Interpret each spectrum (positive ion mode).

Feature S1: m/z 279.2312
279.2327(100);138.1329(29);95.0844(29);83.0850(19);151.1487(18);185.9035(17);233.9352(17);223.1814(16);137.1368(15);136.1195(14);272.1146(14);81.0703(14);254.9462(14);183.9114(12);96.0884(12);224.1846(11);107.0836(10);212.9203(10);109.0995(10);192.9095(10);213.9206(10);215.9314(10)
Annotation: Best ion formula, uncertain: C18H31O2+. It comes off at 9.0 min.

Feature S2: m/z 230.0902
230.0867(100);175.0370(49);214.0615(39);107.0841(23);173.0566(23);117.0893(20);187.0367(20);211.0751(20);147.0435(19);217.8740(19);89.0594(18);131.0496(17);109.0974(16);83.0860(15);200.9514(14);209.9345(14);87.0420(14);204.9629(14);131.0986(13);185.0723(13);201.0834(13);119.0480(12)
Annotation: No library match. No confident formula. Fragments with one fitting formula: 89.0594 C4H9O2+, 83.0860 C6H11+. It comes off at 9.0 min.

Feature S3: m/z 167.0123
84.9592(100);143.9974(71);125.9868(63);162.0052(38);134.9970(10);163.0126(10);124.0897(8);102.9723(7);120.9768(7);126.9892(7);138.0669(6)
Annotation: Reads as inorganic or metal-containing ion. (p = 0.80). It comes off at 9.1 min.

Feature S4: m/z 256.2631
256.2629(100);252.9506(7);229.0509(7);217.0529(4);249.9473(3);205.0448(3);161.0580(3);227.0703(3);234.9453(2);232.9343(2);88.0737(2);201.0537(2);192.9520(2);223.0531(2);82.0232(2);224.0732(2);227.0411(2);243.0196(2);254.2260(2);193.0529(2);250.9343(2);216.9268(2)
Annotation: Best ion formula, uncertain: C16H34NO+. A better scan would help confirm this. It comes off at 9.1 min.

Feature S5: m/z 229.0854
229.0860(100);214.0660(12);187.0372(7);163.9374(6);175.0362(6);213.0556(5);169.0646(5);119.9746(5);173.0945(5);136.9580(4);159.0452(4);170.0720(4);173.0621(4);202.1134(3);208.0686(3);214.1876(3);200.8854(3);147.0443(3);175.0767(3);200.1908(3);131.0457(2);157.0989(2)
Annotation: Best ion formula, uncertain: C14H13O3+. It comes off at 9.2 min.

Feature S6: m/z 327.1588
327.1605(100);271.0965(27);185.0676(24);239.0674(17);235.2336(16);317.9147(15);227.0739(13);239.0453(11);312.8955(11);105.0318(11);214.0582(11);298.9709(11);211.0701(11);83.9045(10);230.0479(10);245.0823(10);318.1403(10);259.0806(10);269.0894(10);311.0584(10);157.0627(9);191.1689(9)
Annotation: Best ion formula, uncertain: C20H23O4+. Much of the strong signal is not assigned to this ion. It comes off at 9.2 min.

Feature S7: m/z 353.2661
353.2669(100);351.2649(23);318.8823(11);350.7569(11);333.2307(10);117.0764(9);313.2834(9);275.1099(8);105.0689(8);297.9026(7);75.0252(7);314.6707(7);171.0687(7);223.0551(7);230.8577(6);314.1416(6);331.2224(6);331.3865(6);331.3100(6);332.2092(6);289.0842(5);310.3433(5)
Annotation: Ion formula C19H38NaO4+; adduct and structure open. Another ion of the same compound would help confirm this. It comes off at 9.3 min.

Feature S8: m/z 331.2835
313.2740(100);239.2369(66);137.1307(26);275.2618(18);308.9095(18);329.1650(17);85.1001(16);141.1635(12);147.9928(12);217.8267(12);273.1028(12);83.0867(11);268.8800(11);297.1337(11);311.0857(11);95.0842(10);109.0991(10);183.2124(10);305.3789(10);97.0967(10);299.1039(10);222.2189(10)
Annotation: Tentatively the lipid MG 16:0 (C19H38O4, [M+H]+). (p = 0.57). It comes off at 9.3 min.

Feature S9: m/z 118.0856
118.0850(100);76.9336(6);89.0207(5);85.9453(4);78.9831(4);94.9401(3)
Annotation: Ion formula C5H12NO2+; adduct and structure open. A better scan would help confirm this. It comes off at 9.4 min.

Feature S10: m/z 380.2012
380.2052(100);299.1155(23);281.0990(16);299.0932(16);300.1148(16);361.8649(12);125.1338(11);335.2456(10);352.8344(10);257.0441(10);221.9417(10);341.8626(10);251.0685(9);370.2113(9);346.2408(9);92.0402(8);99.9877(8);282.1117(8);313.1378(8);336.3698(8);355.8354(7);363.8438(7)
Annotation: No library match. No confident formula. Fragments with one fitting formula: 125.1338 C9H17+. It comes off at 9.4 min.

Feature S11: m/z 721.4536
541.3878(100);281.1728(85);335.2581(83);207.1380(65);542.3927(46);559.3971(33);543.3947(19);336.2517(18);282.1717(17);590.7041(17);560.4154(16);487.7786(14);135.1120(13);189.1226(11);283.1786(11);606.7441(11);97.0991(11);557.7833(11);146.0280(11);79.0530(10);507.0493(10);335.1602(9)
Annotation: Best ion formula, uncertain: C40H65O11+. (p = 0.54). It comes off at 9.4 min.

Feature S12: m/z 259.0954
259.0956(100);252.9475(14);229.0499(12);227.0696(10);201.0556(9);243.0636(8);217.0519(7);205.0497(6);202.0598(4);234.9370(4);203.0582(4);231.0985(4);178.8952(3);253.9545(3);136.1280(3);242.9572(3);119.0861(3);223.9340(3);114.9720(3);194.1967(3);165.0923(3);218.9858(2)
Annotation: Best ion formula, uncertain: C15H15O4+. It comes off at 9.4 min.

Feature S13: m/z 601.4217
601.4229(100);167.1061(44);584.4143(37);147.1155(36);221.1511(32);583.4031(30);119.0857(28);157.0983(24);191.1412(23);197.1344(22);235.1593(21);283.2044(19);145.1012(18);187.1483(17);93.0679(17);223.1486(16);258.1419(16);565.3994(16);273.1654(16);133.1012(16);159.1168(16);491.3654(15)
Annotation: Ion formula C40H57O4+; adduct and structure open. A better scan would help confirm this. (p = 0.97). It comes off at 9.5 min.

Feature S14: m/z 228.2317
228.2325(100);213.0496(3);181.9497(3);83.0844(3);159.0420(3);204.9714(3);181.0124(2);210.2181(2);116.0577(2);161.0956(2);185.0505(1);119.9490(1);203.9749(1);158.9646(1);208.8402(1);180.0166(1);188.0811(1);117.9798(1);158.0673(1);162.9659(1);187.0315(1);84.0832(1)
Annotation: Best ion formula, uncertain: C14H30NO+. A better scan would help confirm this. It comes off at 9.5 min.

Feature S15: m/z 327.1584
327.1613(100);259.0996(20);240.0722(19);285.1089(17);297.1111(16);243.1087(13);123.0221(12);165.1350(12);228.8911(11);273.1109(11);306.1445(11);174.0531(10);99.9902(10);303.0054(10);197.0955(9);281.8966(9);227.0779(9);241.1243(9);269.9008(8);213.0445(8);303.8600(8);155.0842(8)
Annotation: Best ion formula, uncertain: C20H23O4+. It comes off at 9.7 min.

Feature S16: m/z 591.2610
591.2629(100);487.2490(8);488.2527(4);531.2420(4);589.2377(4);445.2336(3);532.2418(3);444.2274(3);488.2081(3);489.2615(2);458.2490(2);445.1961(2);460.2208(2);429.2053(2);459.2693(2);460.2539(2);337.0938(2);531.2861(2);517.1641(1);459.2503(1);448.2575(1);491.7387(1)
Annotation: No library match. No confident formula. Mass differences fit C2H4O2 to 531.2420, C6H10O5 to 429.2053. It comes off at 9.8 min.

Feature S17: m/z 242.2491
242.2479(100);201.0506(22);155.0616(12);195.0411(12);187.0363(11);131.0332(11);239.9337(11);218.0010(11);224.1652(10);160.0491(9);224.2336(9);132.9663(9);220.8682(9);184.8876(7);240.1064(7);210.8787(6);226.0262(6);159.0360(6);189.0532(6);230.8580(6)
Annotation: Best ion formula, uncertain: C15H32NO+. A better scan would help confirm this. It comes off at 9.9 min.

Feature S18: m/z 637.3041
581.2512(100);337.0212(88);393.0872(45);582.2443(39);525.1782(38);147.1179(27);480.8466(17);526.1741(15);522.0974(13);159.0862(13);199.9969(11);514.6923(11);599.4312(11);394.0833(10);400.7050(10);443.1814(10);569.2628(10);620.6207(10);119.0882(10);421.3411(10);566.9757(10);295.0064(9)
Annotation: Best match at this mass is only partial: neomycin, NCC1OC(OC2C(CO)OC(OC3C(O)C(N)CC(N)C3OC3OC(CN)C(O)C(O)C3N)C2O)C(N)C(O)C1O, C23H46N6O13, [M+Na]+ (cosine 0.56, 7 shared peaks). No confident formula. It comes off at 10.0 min.

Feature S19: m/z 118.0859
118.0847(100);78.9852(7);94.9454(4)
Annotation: Ion formula C5H12NO2+; adduct and structure open. A better scan would help confirm this. It comes off at 10.0 min.

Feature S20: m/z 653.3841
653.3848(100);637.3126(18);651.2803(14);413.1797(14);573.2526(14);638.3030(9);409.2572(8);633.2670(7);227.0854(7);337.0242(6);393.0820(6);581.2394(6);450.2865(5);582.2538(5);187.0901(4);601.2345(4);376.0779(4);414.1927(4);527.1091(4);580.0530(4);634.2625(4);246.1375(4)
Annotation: Best ion formula, uncertain: C33H58NaO11+. A better scan would help confirm this. It comes off at 10.0 min.

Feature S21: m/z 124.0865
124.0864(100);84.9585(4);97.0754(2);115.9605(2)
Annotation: Best ion formula, uncertain: C6H10N3+. A better scan would help confirm this. It comes off at 10.0 min.

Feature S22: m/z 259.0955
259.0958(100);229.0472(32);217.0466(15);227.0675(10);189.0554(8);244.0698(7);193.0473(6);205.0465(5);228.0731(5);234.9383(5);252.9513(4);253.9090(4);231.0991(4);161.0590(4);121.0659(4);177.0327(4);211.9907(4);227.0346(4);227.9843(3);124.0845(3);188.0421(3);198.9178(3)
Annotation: Best ion formula, uncertain: C15H15O4+. It comes off at 10.0 min.

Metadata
Source: Citrus sinensis
Acquired on: maXis 4G
Preparation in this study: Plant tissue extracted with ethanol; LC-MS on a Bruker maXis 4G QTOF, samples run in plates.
Run details: hlb disease rating: 5; strain: Valencia; genotype: rootstock: Swingle; health: Sick; material: Leaf
Dataset: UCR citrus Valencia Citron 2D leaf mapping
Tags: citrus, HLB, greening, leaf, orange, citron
